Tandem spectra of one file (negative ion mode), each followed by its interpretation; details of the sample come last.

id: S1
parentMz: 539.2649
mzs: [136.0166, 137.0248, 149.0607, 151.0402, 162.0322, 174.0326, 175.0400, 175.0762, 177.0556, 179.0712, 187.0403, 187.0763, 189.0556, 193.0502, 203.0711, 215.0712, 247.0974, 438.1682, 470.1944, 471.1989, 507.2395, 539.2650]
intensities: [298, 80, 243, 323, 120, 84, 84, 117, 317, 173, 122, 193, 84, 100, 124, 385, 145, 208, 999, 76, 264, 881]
annotation: ["C7H4O3-•", "C7H5O3-", "C9H9O2-", "C8H7O3-", "C9H6O3-•", null, "C10H7O3-", "C11H11O2-", "C10H9O3-", "C10H11O3-", "C11H7O3-", "C12H11O2-", "C11H9O3-", "C10H9O4-", "C12H11O3-", "C13H11O3-", "C14H15O4-", "C25H26O7-•", "C26H30O8-•", null, "C30H35O7- (CH4O lost)", "C31H39O8- (precursor)"]
Annotation: Ion formula probably C31H39O8-. (p = 0.81). Collision energy 27.5.

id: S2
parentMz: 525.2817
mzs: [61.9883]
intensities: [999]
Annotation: Ion formula probably C26H41N2O9-. (p = 0.71). Collision energy 27.5.

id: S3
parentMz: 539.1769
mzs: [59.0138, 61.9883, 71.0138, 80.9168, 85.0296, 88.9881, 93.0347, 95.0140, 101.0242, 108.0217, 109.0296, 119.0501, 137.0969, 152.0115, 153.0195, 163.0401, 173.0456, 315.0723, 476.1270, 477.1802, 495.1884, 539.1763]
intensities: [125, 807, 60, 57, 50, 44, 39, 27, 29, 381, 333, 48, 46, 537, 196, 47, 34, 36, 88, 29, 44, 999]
annotation: ["C2H3O2-", null, "C3H3O2-", null, "C4H5O2-", "C2HO4-", "C6H5O-", null, null, "C6H4O2-•", "C6H5O2-", "C8H7O-", "C9H13O-", "C7H4O4-•", "C7H5O4-", "C9H7O3-", "C7H9O5-", "C13H15O9-", null, null, "C24H31O11- (CO2 lost)", "C25H31O13- (precursor)"]
Annotation: Composition C25H31O13-; not identified further. (p = 1.00). Collision energy 27.5.

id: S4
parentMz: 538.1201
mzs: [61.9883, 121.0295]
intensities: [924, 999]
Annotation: Formula candidates: C23H24NO14- (score 0.89, explains 95%). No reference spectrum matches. Collision energy 27.5.

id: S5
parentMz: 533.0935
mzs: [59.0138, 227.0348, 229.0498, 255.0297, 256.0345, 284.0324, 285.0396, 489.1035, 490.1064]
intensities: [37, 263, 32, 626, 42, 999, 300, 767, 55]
annotation: [null, "C13H7O4-", null, null, null, "C15H8O6-•", null, "C23H21O12- (CO2 lost)", null]
Annotation: Tentatively UNII-Y21Y84KXUM, O=C(O)CC(=O)OCC1OC(Oc2c(-c3ccc(O)cc3)oc3cc(O)cc(O)c3c2=O)C(O)C(O)C1O or a related isomer (C24H22O14, [M-H]-). Class: Flavonoids. (p = 0.52). Collision energy 27.5.
Ranked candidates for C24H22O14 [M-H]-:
  UNII-Y21Y84KXUM, O=C(O)CC(=O)OCC1OC(Oc2c(-c3ccc(O)cc3)oc3cc(O)cc(O)c3c2=O)C(O)C(O)C1O (0.35)
  O=C(O)CC(=O)OC1C(CO)OC(Oc2c(-c3ccc(O)cc3)oc3cc(O)cc(O)c3c2=O)C(O)C1O (0.08)
  O=C(O)CC(=O)OC1C(O)C(CO)OC(Oc2c(-c3ccc(O)cc3)oc3cc(O)cc(O)c3c2=O)C1O (0.07)
  something else (0.50)

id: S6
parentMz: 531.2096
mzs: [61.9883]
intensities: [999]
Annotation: Formula candidates: C25H31N4O9- (score 0.19, explains 92%). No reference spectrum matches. Collision energy 27.5.

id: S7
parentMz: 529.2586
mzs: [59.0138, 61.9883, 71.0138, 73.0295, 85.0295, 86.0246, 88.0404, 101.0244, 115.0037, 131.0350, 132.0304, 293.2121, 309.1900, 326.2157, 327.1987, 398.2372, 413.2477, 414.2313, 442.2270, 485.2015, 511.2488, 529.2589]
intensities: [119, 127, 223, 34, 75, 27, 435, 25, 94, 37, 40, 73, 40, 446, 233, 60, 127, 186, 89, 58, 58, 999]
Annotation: Losses from the precursor: H2O to 511.2488. By mass alone: 115.0037 C4H3O4-, 101.0244 C4H5O3-, 88.0404 C3H6NO2-, 86.0246 C3H4NO2-, 85.0295 C4H5O2-, 73.0295 C3H5O2-, 71.0138 C3H3O2-, 59.0138 C2H3O2-. No formula scored well. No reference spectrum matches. Collision energy 27.5.

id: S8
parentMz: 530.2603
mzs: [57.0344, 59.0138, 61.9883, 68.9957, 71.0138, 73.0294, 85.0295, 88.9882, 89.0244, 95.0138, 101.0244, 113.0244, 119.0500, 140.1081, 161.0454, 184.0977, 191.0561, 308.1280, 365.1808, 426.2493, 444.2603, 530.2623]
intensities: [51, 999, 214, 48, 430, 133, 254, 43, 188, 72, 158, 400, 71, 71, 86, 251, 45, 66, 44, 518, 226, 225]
annotation: ["C3H5O-", "C2H3O2-", null, null, "C3H3O2-", "C3H5O2-", "C4H5O2-", "C2HO4-", "C3H5O3-", "C5H3O2-", "C4H5O3-", "C5H5O3-", "C8H7O-", "C8H14NO-", "C6H9O5-", "C9H14NO3-", "C7H11O6-", null, null, "C22H36NO7-", "C22H38NO8- (C3H2O3 lost)", "C25H40NO11- (precursor)"]
Annotation: Ion formula probably C25H40NO11-. (p = 0.83). Collision energy 27.5.

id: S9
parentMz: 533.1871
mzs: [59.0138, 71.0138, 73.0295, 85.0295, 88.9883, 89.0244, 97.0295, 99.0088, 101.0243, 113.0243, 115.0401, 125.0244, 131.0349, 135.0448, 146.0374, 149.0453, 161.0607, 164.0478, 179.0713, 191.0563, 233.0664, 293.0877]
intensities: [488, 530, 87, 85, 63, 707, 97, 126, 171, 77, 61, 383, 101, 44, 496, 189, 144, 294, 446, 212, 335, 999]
annotation: ["C2H3O2-", "C3H3O2-", "C3H5O2-", "C4H5O2-", "C2HO4-", "C3H5O3-", "C5H5O2-", "C4H3O3-", "C4H5O3-", "C5H5O3-", "C5H7O3-", "C6H5O3-", "C5H7O4-", "C8H7O2-", "C9H6O2-•", "C5H9O5-", "C10H9O2-", "C9H8O3-•", "C10H11O3-", "C7H11O6-", "C9H13O7-", "C11H17O9-"]
Annotation: Likely formula C22H32O12 ([M+HCOO]-, ion C23H33O14-). (p = 0.90). Collision energy 27.5.

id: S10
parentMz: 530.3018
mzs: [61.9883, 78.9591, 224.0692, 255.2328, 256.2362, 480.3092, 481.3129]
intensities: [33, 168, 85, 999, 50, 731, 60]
annotation: [null, null, null, "C16H31O2-", null, "C23H47NO7P- (CH3Cl lost)", null]
Annotation: Probably LPC 16:0, C24H50NO7P, as [M+Cl]-. (p = 0.85). Collision energy 27.5.

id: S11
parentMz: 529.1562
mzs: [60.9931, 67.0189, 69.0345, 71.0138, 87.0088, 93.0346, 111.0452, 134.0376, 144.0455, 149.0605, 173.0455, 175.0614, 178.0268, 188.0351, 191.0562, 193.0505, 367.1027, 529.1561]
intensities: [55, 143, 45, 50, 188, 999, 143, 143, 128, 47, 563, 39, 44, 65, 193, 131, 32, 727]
annotation: ["CHO3-", "C4H3O-", "C4H5O-", "C3H3O2-", "C3H3O3-", "C6H5O-", "C6H7O2-", "C8H6O2-•", null, "C9H9O2-", "C7H9O5-", null, null, null, "C7H11O6-", "C10H9O4-", null, "C23H29O14- (precursor)"]
Annotation: Tentatively COc1cc(C=CC(=O)OC2CC(O)(C(=O)O)CC(O)C2O)ccc1OC1OC(CO)C(O)C(O)C1O or a related isomer (C23H30O14, [M-H]-). (p = 0.52). Collision energy 27.5.
Ranked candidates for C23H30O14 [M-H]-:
  COc1cc(C=CC(=O)OC2CC(O)(C(=O)O)CC(O)C2O)ccc1OC1OC(CO)C(O)C(O)C1O (0.19)
  something else (0.81)

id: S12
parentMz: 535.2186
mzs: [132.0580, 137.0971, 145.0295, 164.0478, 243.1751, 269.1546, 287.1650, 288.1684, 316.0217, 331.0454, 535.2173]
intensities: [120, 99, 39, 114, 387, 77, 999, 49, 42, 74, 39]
annotation: ["C9H8O-•", "C9H13O-", null, "C9H8O3-•", "C17H23O-", "C18H21O2-", "C18H23O3-", null, null, null, "C27H35O11- (precursor)"]
Annotation: Likely formula C27H36O11 ([M-H]-, ion C27H35O11-). (p = 0.72). Collision energy 27.5.

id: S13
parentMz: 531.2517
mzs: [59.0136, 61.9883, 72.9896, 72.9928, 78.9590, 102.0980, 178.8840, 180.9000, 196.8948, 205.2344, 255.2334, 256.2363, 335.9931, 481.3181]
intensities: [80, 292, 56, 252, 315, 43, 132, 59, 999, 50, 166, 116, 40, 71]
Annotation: By mass alone: 72.9928 C2HO3-, 59.0136 C2H3O2-. No formula scored well. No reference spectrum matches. Collision energy 27.5.

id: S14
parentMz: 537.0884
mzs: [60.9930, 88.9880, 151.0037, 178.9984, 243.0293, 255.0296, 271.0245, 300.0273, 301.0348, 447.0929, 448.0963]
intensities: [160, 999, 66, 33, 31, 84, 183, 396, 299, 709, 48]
annotation: ["CHO3-", "C2HO4-", null, null, null, null, null, "C15H8O7-•", null, "C21H19O11- (C2H2O4 lost)", null]
Annotation: Ion formula probably C23H21O15-. Class: Flavonoids. (p = 0.79). Collision energy 27.5.

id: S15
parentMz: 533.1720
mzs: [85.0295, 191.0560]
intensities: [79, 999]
annotation: ["C4H5O2-", "C7H11O6-"]
Annotation: Ion formula probably C19H33O17-. (p = 0.82). Collision energy 27.5.

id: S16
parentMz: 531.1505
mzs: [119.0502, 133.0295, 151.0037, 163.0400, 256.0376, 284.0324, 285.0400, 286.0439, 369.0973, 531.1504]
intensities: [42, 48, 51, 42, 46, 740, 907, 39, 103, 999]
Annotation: Composition C26H27O12-; not identified further. Collision energy 27.5.

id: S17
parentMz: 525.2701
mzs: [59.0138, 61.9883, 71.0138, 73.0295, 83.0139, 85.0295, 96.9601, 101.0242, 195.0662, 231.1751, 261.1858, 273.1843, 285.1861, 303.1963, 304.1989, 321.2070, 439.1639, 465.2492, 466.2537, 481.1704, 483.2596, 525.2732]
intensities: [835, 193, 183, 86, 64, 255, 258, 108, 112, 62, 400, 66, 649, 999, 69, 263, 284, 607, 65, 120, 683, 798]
annotation: ["C2H3O2-", null, "C3H3O2-", "C3H5O2-", "C4H3O2-", "C4H5O2-", null, "C4H5O3-", "C10H11O4-", "C16H23O-", "C17H25O2-", null, "C19H25O2-", "C19H27O3-", null, "C19H29O4-", null, "C25H37O8- (C2H4O2 lost)", null, null, "C25H39O9- (C2H2O lost)", "C27H41O10- (precursor)"]
Annotation: Ion formula probably C27H41O10-. (p = 0.85). Collision energy 27.5.

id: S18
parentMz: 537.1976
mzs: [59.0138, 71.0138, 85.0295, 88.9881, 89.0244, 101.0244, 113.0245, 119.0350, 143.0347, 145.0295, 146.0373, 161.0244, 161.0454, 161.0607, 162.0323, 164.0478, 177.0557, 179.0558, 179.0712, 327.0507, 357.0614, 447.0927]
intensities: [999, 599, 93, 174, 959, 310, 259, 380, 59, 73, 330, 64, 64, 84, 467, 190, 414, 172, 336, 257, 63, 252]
annotation: ["C2H3O2-", "C3H3O2-", "C4H5O2-", "C2HO4-", "C3H5O3-", "C4H5O3-", "C5H5O3-", "C4H7O4-", "C6H7O4-", "C9H5O2-", "C9H6O2-•", "C9H5O3-", "C6H9O5-", "C10H9O2-", "C9H6O3-•", "C9H8O3-•", "C10H9O3-", "C6H11O6-", "C10H11O3-", null, null, null]
Annotation: Tentatively COc1cc(C(O)C(COC2OC(CO)C(O)C(O)C2O)Oc2ccc(C=CCO)cc2OC)ccc1O or a related isomer (C26H34O12, [M-H]-). (p = 0.51). Collision energy 27.5.

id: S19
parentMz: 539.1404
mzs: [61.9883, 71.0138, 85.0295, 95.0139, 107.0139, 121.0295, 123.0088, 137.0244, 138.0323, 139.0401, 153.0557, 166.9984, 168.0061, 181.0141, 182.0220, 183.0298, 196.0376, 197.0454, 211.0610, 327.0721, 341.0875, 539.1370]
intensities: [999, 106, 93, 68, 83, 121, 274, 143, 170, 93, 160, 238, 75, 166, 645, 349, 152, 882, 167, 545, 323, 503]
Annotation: By mass alone: 153.0557 C8H9O3-, 139.0401 C7H7O3-, 95.0139 C5H3O2-, 85.0295 C4H5O2-, 71.0138 C3H3O2-. No formula scored well. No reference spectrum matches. Collision energy 27.5.

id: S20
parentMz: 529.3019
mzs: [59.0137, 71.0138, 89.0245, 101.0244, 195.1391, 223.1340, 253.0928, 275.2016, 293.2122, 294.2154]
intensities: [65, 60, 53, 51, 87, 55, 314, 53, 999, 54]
annotation: ["C2H3O2-", "C3H3O2-", "C3H5O3-", "C4H5O3-", "C12H19O2-", "C13H19O3-", "C9H17O8-", "C18H27O2-", "C18H29O3-", null]
Annotation: Tentatively the lipid MGMG 18:3;O (C27H46O10, [M-H]-). (p = 0.59). Collision energy 27.5.

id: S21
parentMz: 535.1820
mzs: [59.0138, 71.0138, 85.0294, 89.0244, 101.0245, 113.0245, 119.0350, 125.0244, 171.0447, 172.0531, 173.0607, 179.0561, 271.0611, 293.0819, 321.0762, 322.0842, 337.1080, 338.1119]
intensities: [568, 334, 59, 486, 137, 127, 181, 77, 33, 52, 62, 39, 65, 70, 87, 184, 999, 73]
annotation: ["C2H3O2-", "C3H3O2-", "C4H5O2-", "C3H5O3-", "C4H5O3-", "C5H5O3-", "C4H7O4-", "C6H5O3-", null, null, "C11H9O2-", null, "C15H11O5-", "C18H13O4-", null, null, "C20H17O5-", null]
Annotation: Ion formula probably C26H31O12-. (p = 0.87). Collision energy 27.5.

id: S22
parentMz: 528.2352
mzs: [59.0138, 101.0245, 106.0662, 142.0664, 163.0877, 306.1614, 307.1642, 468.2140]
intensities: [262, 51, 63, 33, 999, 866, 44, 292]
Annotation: Losses from the precursor: C2H4O2 to 468.2140. Formula candidates: C27H34N3O8- (score 0.54, explains 92%). Top candidate: [M-H]- of C27H35N3O8. If C27H34N3O8-: main product ions: 468.2140 C25H30N3O6-, 306.1614 C19H20N3O-, 163.0877 C9H11N2O-, 106.0662 C7H8N-, 101.0245 C4H5O3-, 59.0138 C2H3O2-. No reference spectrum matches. Collision energy 27.5.

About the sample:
Organism listed for the study: Zanthoxylum armatum
Instrument: Q Exactive
Data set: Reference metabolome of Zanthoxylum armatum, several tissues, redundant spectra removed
